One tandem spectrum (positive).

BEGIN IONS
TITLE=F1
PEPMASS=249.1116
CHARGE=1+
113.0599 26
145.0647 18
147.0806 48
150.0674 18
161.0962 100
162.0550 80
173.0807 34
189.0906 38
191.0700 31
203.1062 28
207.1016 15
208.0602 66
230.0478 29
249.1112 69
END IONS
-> Neutral losses: C2H2O to 207.1016, CH2O2 to 203.1062, C2H4O2 to 189.0906. No confident formula. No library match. Retention 1.5 min.

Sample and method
Sample origin: Rattus norvegicus
Acquired on: Q Exactive
Material: feces
Dataset: ONR RatStudy
Repository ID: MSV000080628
